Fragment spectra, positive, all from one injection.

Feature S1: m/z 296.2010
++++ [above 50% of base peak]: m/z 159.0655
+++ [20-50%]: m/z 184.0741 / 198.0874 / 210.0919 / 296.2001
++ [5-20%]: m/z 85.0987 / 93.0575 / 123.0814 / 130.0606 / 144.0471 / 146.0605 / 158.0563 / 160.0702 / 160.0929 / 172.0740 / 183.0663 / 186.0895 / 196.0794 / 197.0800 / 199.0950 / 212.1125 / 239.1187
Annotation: Low-mass fragments fit 123.0814 C8H11O+. Observed at 382 s.

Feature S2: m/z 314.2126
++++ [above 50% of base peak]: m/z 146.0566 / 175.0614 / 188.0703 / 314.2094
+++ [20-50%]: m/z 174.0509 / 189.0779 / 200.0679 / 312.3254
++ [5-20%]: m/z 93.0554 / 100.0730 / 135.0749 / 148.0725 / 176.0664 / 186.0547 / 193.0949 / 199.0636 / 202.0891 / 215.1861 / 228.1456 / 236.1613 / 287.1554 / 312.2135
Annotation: Ion C20H28NO2+, likely [M+H]+ of C20H27NO2; structure open. Much of the strong signal is not assigned to this ion. Observed at 645 s.

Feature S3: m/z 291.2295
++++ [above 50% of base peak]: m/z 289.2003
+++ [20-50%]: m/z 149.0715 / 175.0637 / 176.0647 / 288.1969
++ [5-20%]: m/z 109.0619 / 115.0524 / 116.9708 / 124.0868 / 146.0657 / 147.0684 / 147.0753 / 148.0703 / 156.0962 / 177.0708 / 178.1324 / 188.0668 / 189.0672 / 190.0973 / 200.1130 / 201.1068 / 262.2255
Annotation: No confident match or formula. Observed at 606 s.

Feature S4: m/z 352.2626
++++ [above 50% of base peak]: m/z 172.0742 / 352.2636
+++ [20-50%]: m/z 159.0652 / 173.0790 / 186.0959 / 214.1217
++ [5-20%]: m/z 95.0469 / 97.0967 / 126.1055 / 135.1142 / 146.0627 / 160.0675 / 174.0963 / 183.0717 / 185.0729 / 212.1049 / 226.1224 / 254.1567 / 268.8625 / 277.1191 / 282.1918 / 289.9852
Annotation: Tentative composition C24H34NO+. Much of the strong signal is not assigned to this ion. Observed at 453 s.

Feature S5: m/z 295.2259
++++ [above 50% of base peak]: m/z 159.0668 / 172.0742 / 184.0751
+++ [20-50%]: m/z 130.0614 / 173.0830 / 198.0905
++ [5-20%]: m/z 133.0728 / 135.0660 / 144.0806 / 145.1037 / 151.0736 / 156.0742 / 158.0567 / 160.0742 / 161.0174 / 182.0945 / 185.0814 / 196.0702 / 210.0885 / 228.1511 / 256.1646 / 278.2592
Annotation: Unassigned. Observed at 413 s.

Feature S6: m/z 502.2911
++++ [above 50% of base peak]: m/z 459.2499 [C21H41NaO7P+]
+++ [20-50%]: m/z 135.1154 / 195.0018 [C3H9NaO6P+] / 339.2866 / 460.2532
++ [5-20%]: m/z 81.0673 / 95.0839 / 97.0655 [C6H9O+] / 101.0719 / 108.0885 / 120.9620 / 140.0339 [C6H6NO3+] / 142.0737 / 164.0838 / 165.8558 / 172.0698 / 247.2462 / 284.2495 / 325.2464 / 442.2357 [C20H38NNaO6P+] / 461.2676 [C23H42O7P+] / 502.2952 [precursor]
Annotation: Probably LPE 18:1, C23H46NO7P, as [M+Na]+. Confidence 0.73. Observed at 417 s.

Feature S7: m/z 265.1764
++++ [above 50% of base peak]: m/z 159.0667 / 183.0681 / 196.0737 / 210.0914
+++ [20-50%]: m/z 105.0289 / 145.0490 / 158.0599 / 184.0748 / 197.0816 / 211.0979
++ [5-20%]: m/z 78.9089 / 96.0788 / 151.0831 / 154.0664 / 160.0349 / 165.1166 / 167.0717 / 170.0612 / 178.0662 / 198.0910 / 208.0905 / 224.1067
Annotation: No annotation. Observed at 364 s.

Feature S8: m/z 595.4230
++++ [above 50% of base peak]: m/z 298.2173 [C20H28NO+]
+++ [20-50%]: m/z 299.2181
++ [5-20%]: m/z 84.9595 / 192.8634 / 215.1049 [C14H15O2+] / 243.0603 / 282.1991 / 291.1853 [C20H23N2+] / 296.1553 / 296.2024 [C20H26NO+] / 297.1978 [C19H25N2O+] / 300.2195 / 313.0667 / 320.1974 / 325.1930 / 329.1805 / 329.2057 / 343.1715 / 355.1949 / 387.2123 / 416.7310 / 560.3343
Annotation: Tentative composition C40H55N2O2+. This scan alone may not settle the call. Confidence 0.77. Observed at 394 s.

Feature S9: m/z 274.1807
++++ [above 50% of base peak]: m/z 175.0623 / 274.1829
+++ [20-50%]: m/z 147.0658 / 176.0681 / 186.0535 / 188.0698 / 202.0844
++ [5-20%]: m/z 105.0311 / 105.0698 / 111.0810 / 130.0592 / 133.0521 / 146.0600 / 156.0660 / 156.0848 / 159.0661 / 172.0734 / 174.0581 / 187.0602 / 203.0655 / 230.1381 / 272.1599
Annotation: Low-mass fragments fit 111.0810 C7H11O+, 105.0698 C8H9+. Observed at 605 s.

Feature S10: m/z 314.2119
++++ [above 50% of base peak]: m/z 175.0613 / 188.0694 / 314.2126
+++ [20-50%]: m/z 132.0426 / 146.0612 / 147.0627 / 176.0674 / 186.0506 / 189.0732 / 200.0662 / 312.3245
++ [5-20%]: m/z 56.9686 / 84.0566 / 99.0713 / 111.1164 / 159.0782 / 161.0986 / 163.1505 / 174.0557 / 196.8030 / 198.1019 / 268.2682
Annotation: The ion is C20H28NO2+. Much of the strong signal is not assigned to this ion. Observed at 580 s.

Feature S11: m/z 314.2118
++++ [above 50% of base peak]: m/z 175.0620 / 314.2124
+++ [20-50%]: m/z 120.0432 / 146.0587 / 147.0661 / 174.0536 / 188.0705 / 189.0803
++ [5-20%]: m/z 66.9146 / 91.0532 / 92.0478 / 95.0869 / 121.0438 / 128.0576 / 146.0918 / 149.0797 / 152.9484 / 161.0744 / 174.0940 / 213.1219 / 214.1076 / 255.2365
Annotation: The ion is C20H28NO2+. Much of the strong signal is not assigned to this ion. Observed at 478 s.

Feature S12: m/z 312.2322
++++ [above 50% of base peak]: m/z 159.0666 [C10H9NO+•] / 172.0750 [C11H10NO+] / 312.2331 [precursor]
+++ [20-50%]: m/z 160.0709
++ [5-20%]: m/z 81.9485 / 158.0582 / 171.0871 / 171.8116 / 173.0802 / 175.0610 / 177.0412 / 184.0731 / 185.0844 / 185.1082 / 186.0909 [C12H12NO+] / 189.9453 / 196.0608 / 198.0904 [C13H12NO+] / 199.0943 / 200.1030 / 210.0876 / 257.1708
Annotation: Ion C21H30NO+, likely [M+H]+ of C21H29NO; structure open. This scan alone may not settle the call. Confidence 0.79. Observed at 416 s.

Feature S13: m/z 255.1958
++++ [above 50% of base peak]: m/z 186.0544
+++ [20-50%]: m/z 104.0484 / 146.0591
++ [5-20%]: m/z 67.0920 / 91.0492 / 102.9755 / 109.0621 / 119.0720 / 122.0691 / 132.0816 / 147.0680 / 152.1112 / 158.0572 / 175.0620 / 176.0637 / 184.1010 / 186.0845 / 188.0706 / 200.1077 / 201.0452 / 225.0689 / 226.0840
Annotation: Tentative composition C15H27O3+. This scan alone may not settle the call. Much of the strong signal is not assigned to this ion. Observed at 375 s.

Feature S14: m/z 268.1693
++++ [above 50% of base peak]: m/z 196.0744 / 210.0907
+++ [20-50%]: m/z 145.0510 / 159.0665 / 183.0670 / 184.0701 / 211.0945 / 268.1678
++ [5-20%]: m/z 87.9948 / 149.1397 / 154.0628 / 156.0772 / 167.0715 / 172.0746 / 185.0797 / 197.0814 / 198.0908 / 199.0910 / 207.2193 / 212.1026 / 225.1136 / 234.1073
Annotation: Formula candidates: C18H22NO+ (score 0.92, explains 54%). If right, neutral C18H21NO, [M+H]+. Assuming C18H22NO+: peaks explained: 210.0907 C14H12NO+, 198.0908 C13H12NO+, 196.0744 C13H10NO+, 172.0746 C11H10NO+. Observed at 352 s.

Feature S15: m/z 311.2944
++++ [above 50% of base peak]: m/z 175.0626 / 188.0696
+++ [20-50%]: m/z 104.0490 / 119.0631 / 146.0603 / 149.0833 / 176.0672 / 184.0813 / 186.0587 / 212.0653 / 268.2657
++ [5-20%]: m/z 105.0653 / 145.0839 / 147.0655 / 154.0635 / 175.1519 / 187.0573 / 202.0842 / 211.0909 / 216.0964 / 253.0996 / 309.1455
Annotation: Low-mass fragments fit 105.0653 C3H9N2O2+, 104.0490 C7H6N+. Observed at 574 s.

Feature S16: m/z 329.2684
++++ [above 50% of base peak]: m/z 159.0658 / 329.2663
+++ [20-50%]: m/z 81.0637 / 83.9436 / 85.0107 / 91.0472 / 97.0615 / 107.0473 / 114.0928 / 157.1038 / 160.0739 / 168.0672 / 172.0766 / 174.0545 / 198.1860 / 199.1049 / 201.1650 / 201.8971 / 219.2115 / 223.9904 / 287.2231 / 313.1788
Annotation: Unknown. Observed at 477 s.

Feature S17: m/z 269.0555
++++ [above 50% of base peak]: m/z 179.0598 [C12H7N2+]
++ [5-20%]: m/z 115.0548 / 125.0344 / 152.0480 [C11H6N+] / 153.0410 / 171.0530 / 178.0543 / 180.0619 / 180.0936 / 194.0432 / 197.0753 / 206.0480 / 211.0457 / 213.0662 [C12H9N2O2+] / 213.1311 / 223.0485 [C13H7N2O2+] / 230.1462 / 251.0440 / 251.0746
+ [below 5%]: m/z 87.8681 / 97.9942 / 186.0536 [C11H8NO2+]
Annotation: Ion C14H9N2O4+, likely [M+H]+ of C14H8N2O4; structure open. Confidence 0.86. Observed at 255 s.
Chance of each structure for C14H8N2O4 [M+H]+: Phenazine-1,6-dicarboxylic acid, O=C(O)c1cccc2nc3c(C(=O)O)cccc3nc12: 0.15 | phenazine-1,8-dicarboxylic acid, O=C(O)c1ccc2nc3cccc(C(=O)O)c3nc2c1: 0.09 | phenazine-1,7-dicarboxylic acid, O=C(O)c1ccc2nc3c(C(=O)O)cccc3nc2c1: 0.09 | other: 0.67

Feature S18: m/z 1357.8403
++++ [above 50% of base peak]: m/z 387.3121 [C22H43O5+]
+++ [20-50%]: m/z 293.1221 [C12H21O8+]
++ [5-20%]: m/z 111.0402 / 147.0639 [C6H11O4+] / 153.1274 [C10H17O+] / 171.1394 / 189.1483 [C10H21O3+] / 199.1655 / 217.1814 / 239.0943 / 257.1017 [C12H17O6+] / 275.1151 / 294.1277 / 369.2994 [C22H41O4+] / 385.1607 [C29H21O+] / 388.3139 / 403.1574 [C18H27O10+] / 439.1843 / 497.3484 [C28H49O7+] / 533.3681 / 679.4275 / 701.4087
Annotation: Tentative composition C68H125O26+. Confidence 0.75. Observed at 462 s.
Chance of each structure for C34H62O13 [2M+H]+: CCCCCCCCCC(CC(=O)OC(CCCCCCC)CC(=O)O)OC1OC(C)C(O)C(O)C1OC1OC(C)C(O)C(O)C1O: 0.10 | CCCCCCCCCC(CC(=O)O)OC(=O)CC(CCCCCCC)OC1OC(C)C(O)C(O)C1OC1OC(C)C(O)C(O)C1O: 0.07 | other: 0.83

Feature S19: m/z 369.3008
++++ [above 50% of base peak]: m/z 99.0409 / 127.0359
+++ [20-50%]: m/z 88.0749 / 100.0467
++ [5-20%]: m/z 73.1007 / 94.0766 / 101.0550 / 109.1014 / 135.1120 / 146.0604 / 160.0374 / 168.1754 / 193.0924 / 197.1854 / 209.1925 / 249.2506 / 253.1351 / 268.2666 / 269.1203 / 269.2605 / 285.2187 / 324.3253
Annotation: Tentative composition C22H41O4+. Much of the strong signal is not assigned to this ion. Observed at 603 s.

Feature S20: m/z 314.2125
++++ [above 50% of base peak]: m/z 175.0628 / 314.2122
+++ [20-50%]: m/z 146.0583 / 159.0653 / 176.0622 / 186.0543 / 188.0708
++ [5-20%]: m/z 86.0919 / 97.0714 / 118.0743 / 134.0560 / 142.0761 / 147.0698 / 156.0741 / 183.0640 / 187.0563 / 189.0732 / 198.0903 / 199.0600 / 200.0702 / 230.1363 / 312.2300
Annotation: Ion C20H28NO2+, likely [M+H]+ of C20H27NO2; structure open. Observed at 437 s.

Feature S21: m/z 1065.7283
++++ [above 50% of base peak]: m/z 199.1688 [C12H23O2+] / 293.1237 [C12H21O8+] / 387.3113 [C22H43O5+]
+++ [20-50%]: m/z 171.1378 [C10H19O2+] / 189.1509 / 217.1803 [C12H25O3+] / 369.3030 / 388.3130
++ [5-20%]: m/z 111.0452 / 153.1257 / 163.1492 / 181.1597 [C12H21O+] / 182.1620 / 190.1507 / 200.1729 / 200.1974 / 218.1829 / 257.1013 [C12H17O6+] / 275.1158 / 294.1254 / 389.3244 [C22H45O5+] / 497.3424 [C35H45O2+]
Annotation: [2M+H]+ of C28H52O9; a weak lead is CCCCCCCCCC(CC(=O)OC(CCCCCCC)CC(=O)O)OC1OC(C)C(O)C(O)C1O or something close to it. Another ion of the same compound would help confirm this. Confidence 0.52. Observed at 497 s.

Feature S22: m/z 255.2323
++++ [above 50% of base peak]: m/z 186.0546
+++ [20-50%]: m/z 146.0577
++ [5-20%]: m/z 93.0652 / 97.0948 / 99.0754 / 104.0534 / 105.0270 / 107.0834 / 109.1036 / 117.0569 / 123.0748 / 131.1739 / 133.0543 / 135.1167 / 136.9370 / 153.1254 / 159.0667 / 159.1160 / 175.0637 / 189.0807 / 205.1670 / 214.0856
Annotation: Tentative composition C16H31O2+. Much of the strong signal is not assigned to this ion. Observed at 408 s.

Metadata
Sample origin: Pseudomonas aeruginosa
Mass spectrometer: maXis
Strain: PA14
Treatment: bicarbonate
Study: Bicarbonate and Pseudomonas 3D
Keywords: 3D Microbial culture
